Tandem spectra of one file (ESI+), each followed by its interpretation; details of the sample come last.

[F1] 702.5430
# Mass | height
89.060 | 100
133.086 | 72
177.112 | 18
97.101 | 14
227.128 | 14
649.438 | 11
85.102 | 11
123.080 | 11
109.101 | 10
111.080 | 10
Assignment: By mass alone: 133.086 C6H13O3+, 123.080 C8H11O+, 111.080 C7H11O+, 109.101 C8H13+, 97.101 C7H13+, 89.060 C4H9O2+, 85.102 C6H13+. Commonly read as 133.086 (polyethylene glycol unit), 89.060 (polyethylene glycol unit), though other structures fit. Formula: undetermined. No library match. RT = 6.8 min

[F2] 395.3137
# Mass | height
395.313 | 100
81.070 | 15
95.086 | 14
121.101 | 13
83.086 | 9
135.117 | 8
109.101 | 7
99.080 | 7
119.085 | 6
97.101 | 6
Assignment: By mass alone: 135.117 C10H15+, 119.085 C9H11+, 109.101 C8H13+, 99.080 C6H11O+, 97.101 C7H13+, 95.086 C7H11+, 83.086 C6H11+, 81.070 C6H9+. Formula: undetermined. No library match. RT = 7.1 min

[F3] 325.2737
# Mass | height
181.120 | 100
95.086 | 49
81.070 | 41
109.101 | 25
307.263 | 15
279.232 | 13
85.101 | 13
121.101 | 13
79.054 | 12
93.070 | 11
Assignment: Composition C20H37O3+; not identified further. RT = 7.4 min.
Annotated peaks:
  307.263: C20H35O2+
  279.232: C18H31O2+
  109.101: C8H13+
  95.086: C7H11+
  93.070: C7H9+
  85.101: C6H13+
  81.070: C6H9+
  79.054: C6H7+

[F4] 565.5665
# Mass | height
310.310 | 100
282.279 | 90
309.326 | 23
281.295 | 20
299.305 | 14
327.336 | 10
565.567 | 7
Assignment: Likely N-[2-(hexadecanoylamino)ethyl]octadecanamide, CCCCCCCCCCCCCCCCCC(=O)NCCNC(=O)CCCCCCCCCCCCCCC or a close isomer (C36H72N2O2, [M+H]+). Class: Fatty Acyls. RT = 8.6 min.
Chance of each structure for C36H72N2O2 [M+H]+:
  N-[2-(hexadecanoylamino)ethyl]octadecanamide, CCCCCCCCCCCCCCCCCC(=O)NCCNC(=O)CCCCCCCCCCCCCCC 0.73
  none of these 0.27
Annotated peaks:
  565.567: C36H73N2O2+ precursor
  327.336: C20H43N2O+
  310.310: C20H40NO+
  309.326: C20H41N2+
  299.305: C18H39N2O+
  282.279: C18H36NO+
  281.295: C18H37N2+

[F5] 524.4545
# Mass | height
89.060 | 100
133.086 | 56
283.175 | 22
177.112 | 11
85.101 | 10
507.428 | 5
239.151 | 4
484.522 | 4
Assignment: Tentatively CCCCCCCCCCCCCCCCOCCOCCOCCOCCOCCOCCO or a related isomer (C28H58O7, [M+NH4]+). Class: Organooxygen compounds. RT = 7.9 min.
Chance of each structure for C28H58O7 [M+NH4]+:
  CCCCCCCCCCCCCCCCOCCOCCOCCOCCOCCOCCO 0.55
  none of these 0.45
Annotated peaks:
  283.175: C12H27O7+
  85.101: C6H13+

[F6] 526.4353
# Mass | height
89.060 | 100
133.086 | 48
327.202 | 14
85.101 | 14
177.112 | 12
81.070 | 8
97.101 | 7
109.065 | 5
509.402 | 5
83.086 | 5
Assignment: By mass alone: 133.086 C6H13O3+, 109.065 C7H9O+, 97.101 C7H13+, 89.060 C4H9O2+, 85.101 C6H13+, 81.070 C6H9+. Commonly read as 133.086 (polyethylene glycol unit), 89.060 (polyethylene glycol unit), though other structures fit. Formula: undetermined. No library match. RT = 6.9 min

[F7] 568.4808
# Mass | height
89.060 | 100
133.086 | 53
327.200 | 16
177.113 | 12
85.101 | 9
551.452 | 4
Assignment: By mass alone: 133.086 C6H13O3+, 89.060 C4H9O2+, 85.101 C6H13+. Commonly read as 133.086 (polyethylene glycol unit), 89.060 (polyethylene glycol unit), though other structures fit. Formula: undetermined. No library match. RT = 7.8 min

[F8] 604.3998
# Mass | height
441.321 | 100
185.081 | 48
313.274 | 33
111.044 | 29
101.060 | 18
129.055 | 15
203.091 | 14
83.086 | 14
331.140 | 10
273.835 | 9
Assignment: By mass alone: 129.055 C6H9O3+, 111.044 C6H7O2+, 101.060 C5H9O2+, 83.086 C6H11+. Formula: undetermined. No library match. RT = 7.5 min

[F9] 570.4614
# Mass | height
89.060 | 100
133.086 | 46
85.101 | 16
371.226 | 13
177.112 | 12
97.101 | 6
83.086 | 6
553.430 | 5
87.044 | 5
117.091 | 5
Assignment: By mass alone: 133.086 C6H13O3+, 97.101 C7H13+, 89.060 C4H9O2+, 87.044 C4H7O2+, 85.101 C6H13+, 83.086 C6H11+. Commonly read as 133.086 (polyethylene glycol unit), 89.060 (polyethylene glycol unit), though other structures fit. Formula: undetermined. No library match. RT = 6.9 min

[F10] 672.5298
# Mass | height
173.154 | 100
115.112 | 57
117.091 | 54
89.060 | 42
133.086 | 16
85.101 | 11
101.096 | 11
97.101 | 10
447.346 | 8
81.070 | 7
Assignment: By mass alone: 173.154 C10H21O2+, 133.086 C6H13O3+, 117.091 C6H13O2+, 115.112 C7H15O+, 101.096 C6H13O+, 97.101 C7H13+, 89.060 C4H9O2+, 85.101 C6H13+, 81.070 C6H9+. Commonly read as 133.086 (polyethylene glycol unit), 89.060 (polyethylene glycol unit), though other structures fit. Formula: undetermined. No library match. RT = 6.8 min

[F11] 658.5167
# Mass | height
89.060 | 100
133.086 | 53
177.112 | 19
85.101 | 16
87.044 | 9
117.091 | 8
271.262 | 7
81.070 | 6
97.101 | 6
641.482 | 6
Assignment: By mass alone: 133.086 C6H13O3+, 117.091 C6H13O2+, 97.101 C7H13+, 89.060 C4H9O2+, 87.044 C4H7O2+, 85.101 C6H13+, 81.070 C6H9+. Commonly read as 133.086 (polyethylene glycol unit), 89.060 (polyethylene glycol unit), though other structures fit. Formula: undetermined. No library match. RT = 6.9 min

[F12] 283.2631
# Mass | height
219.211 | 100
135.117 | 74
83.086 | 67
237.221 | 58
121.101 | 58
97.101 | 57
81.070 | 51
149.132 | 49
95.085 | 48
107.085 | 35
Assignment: Likely the lipid FA 16:1 ethyl ester (C18H34O2, [M+H]+). RT = 7.1 min.
Annotated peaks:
  237.221: C16H29O+
  219.211: C16H27+
  149.132: C11H17+
  135.117: C10H15+
  107.085: C8H11+
  97.101: C7H13+
  95.085: C7H11+
  83.086: C6H11+
  81.070: C6H9+

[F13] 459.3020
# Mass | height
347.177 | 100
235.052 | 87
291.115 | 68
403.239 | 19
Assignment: C28H44O3P+; most likely C28H43O3P as [M+H]+. No structure assigned. Class: Benzene and substituted derivatives. RT = 8.4 min.
Chance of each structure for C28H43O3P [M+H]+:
  bis(2,4-ditert-butylphenyl) hydrogen phosphite, CC(C)(C)c1ccc(OP(O)Oc2ccc(C(C)(C)C)cc2C(C)(C)C)c(C(C)(C)C)c1 0.49
  bis(3,5-ditert-butylphenyl) hydrogen phosphite, CC(C)(C)c1cc(OP(O)Oc2cc(C(C)(C)C)cc(C(C)(C)C)c2)cc(C(C)(C)C)c1 0.03
  bis(3,4-ditert-butylphenyl) hydrogen phosphite, CC(C)(C)c1ccc(OP(O)Oc2ccc(C(C)(C)C)c(C(C)(C)C)c2)cc1C(C)(C)C 0.03
  none of these 0.45
Annotated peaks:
  403.239: C24H36O3P+
  347.177: C20H28O3P+
  291.115: C16H20O3P+
  235.052: C12H12O3P+

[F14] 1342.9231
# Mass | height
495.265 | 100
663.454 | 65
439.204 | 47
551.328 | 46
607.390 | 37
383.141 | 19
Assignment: [2M+NH4]+ of C42H63O4P; best candidate, uncertain: Tris(2,4-di-tert-butylphenyl)phosphate, CC(C)(C)c1ccc(OP(=O)(Oc2ccc(C(C)(C)C)cc2C(C)(C)C)Oc2ccc(C(C)(C)C)cc2C(C)(C)C)c(C(C)(C)C)c1. Another ion of the same compound would help confirm this. RT = 8.6 min.
Annotated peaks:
  383.141: C22H24O4P+

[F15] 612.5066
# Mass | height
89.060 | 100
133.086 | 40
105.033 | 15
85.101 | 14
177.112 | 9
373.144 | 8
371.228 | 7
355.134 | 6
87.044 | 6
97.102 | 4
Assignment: Tentatively CCCCCCCCCCCCCCCCOCCOCCOCCOCCOCCOCCOCCOCCO or a related isomer (C32H66O9, [M+NH4]+). Class: Organooxygen compounds. RT = 7.8 min.
Chance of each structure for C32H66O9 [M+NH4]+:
  CCCCCCCCCCCCCCCCOCCOCCOCCOCCOCCOCCOCCOCCO 0.51
  none of these 0.49
Annotated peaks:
  371.228: C16H35O9+
  105.033: C7H5O+
  97.102: C7H13+
  87.044: C4H7O2+
  85.101: C6H13+

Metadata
Source given for the study: Homo sapiens
Instrument: Q Exactive
Preparation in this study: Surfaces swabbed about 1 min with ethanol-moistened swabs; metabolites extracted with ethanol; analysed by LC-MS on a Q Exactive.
Setting: house
Material: surface swab
Extract: ethanol
Data set: Homechem LCMS data
